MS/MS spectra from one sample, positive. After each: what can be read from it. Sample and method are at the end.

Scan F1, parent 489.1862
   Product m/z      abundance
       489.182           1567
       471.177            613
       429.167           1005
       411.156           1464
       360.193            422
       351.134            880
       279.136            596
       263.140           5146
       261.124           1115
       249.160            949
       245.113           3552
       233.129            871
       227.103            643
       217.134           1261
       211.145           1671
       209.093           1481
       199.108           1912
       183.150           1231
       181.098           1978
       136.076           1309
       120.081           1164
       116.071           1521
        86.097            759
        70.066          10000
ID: Precursor loses C2H4O2 to 429.167. Small ions: 136.076 C8H10NO+, 120.081 C8H10N+, 116.071 C5H10NO2+, 86.097 C5H12N+, 70.066 C4H8N+. Possible markers: 70.066 (proline immonium). Eluted at 7.7 min.

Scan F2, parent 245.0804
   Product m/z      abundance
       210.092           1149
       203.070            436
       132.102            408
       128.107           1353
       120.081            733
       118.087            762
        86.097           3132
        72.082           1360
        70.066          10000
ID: Small ions: 128.107 C7H14NO+, 118.087 C5H12NO2+, 86.097 C5H12N+, 72.082 C4H10N+, 70.066 C4H8N+. Possible markers: 86.097 (leucine or isoleucine immonium), 70.066 (proline immonium). Eluted at 7.7 min.

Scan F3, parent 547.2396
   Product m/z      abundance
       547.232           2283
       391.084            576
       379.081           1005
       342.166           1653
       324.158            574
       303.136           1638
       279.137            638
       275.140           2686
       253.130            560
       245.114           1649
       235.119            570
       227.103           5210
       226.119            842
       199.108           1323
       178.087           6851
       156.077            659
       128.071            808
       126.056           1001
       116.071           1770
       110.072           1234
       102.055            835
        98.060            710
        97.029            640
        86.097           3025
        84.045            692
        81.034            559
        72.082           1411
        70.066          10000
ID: Small ions: 156.077 C6H10N3O2+, 128.071 C6H10NO2+, 126.056 C6H8NO2+, 116.071 C5H10NO2+, 110.072 C5H8N3+, 102.055 C4H8NO2+, 98.060 C5H8NO+, 97.029 C5H5O2+, 86.097 C5H12N+, 84.045 C4H6NO+, 81.034 C5H5O+, 72.082 C4H10N+, 70.066 C4H8N+. Possible markers: 86.097 (leucine or isoleucine immonium), 70.066 (proline immonium). Candidate ion formulas, none certain: C26H35N4O9+ 0.10. Eluted at 7.7 min.

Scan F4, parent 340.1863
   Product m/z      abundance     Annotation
       323.162            817 C16H23N2O5+ (loss of NH3)
       322.154            833
       263.140            461 C14H19N2O3+ (loss of C2H7NO2)
       245.129            424 C14H17N2O2+ (loss of C2H9NO3)
       229.156            977  C11H21N2O3+
       209.093           5645  C10H13N2O3+
       181.098          10000   C9H13N2O2+
       144.102            889    C7H14NO2+
       132.102           4707    C6H14NO2+
        86.097           7422      C5H12N+
        84.045            768      C4H6NO+
        72.082            400      C4H10N+
        70.066           7456       C4H8N+
ID: [M+H]+ of C16H25N3O5; a weak lead is CCC(C)C(NC(=O)C1CCC(=O)N1)C(=O)N1CCCC1C(=O)O or something close to it. Estimated probability 0.50. Eluted at 7.7 min.
Ranked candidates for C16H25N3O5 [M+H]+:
  CCC(C)C(NC(=O)C1CCC(=O)N1)C(=O)N1CCCC1C(=O)O: 6%
  CC(C)CC(NC(=O)C1CCCN1C(=O)C1CCC(=O)N1)C(=O)O (in silico): 3%
  CCC(C)C(NC(=O)C1CCCN1C(=O)C1CCC(=O)N1)C(=O)O (in silico): 3%
  other: 88%

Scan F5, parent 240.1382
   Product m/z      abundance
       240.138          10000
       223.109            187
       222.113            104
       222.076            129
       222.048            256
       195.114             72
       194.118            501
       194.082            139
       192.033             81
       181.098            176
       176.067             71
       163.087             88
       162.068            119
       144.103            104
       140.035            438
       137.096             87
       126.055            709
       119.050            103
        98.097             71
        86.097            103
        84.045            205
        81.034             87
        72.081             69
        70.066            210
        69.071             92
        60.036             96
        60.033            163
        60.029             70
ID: Small ions: 98.097 C6H12N+, 86.097 C5H12N+, 84.045 C4H6NO+, 81.034 C5H5O+, 72.081 C4H10N+, 70.066 C4H8N+, 69.071 C5H9+. Possible markers: 84.045 (glutamate or glutamine fragment), 70.066 (proline immonium). Eluted at 7.7 min.

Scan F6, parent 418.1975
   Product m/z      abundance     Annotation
       418.199           1537 C21H28N3O6+ precursor
       400.183            799
       292.155           1600   C16H22NO4+
       275.140            502  C15H19N2O3+
       263.139            685  C14H19N2O3+
       213.124            474  C10H17N2O3+
       178.087            615   C10H12NO2+
       144.102            771    C7H14NO2+
       140.071            975    C7H10NO2+
       128.071          10000    C6H10NO2+
       116.071            528    C5H10NO2+
        86.097            858      C5H12N+
        72.082            479      C4H10N+
        70.066           1281       C4H8N+
ID: Ion C21H28N3O6+, likely [M+H]+ of C21H27N3O6; structure open. Estimated probability 0.83. Eluted at 7.7 min.

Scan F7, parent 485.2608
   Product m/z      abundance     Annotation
       243.135           8037  C11H19N2O4+
       225.123           1099
       197.129          10000  C10H17N2O2+
       132.102           6074    C6H14NO2+
       129.066            407    C5H9N2O2+
       116.071            642    C5H10NO2+
       110.072            677      C5H8N3+
        86.097           3010      C5H12N+
        84.045           1738      C4H6NO+
        72.082            771      C4H10N+
        70.066           2834       C4H8N+
ID: Ion formula probably C22H37N4O8+. Estimated probability 0.90. Eluted at 7.7 min.

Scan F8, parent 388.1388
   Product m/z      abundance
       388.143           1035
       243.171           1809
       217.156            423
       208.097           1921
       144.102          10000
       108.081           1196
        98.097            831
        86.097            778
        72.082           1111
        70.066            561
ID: Small ions: 144.102 C7H14NO2+, 108.081 C7H10N+, 98.097 C6H12N+, 86.097 C5H12N+, 72.082 C4H10N+, 70.066 C4H8N+. Eluted at 7.7 min.

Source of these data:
Source given for the study: cereal vinegar sediment (food)
MS platform: Q Exactive HF-X
Extract: 80% methanol
Method: positive mode, HSS T3, Q Exactive HF-X
Material: cereal vinegar sediment
Data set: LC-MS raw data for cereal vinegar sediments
